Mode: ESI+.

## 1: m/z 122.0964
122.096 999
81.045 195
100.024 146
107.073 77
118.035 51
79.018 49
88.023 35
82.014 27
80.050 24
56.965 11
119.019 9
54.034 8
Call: Ion formula probably C8H12N+. This spectrum alone may not be enough to confirm it. tR 0.3 min.

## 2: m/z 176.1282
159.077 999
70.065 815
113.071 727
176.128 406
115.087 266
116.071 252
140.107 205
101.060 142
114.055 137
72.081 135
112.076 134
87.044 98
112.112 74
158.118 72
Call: C8H18NO3+; most likely C8H17NO3 as [M+H]+. No structure assigned. tR 0.3 min.

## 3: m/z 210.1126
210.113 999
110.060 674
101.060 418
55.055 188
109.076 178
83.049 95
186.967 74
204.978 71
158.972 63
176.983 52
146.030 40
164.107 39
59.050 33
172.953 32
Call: C11H16NO3+; most likely C11H15NO3 as [M+H]+. No structure assigned. tR 0.3 min.
Peaks:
- 210.113 = C11H16NO3+ precursor
- 164.107 = C10H14NO+ (CH2O2 lost)
- 110.060 = C6H8NO+ (C5H8O2 lost)
- 101.060 = C5H9O2+ (C6H7NO lost)
- 83.049 = C5H7O+ (C6H9NO2 lost)
- 59.050 = C3H7O+ (C8H9NO2 lost)
- 55.055 = C4H7+ (C7H9NO3 lost)

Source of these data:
Source: Homo sapiens
MS platform: Q Exactive
Material: feces
Method: C18 RP-UHPLC Q Exactive positive
Dose: 20 mg feces
Study: Mass Spectrometric Assessment of Swabs Used for Sample Collection
Tags: Swab, metabolomics, GNPS, feces
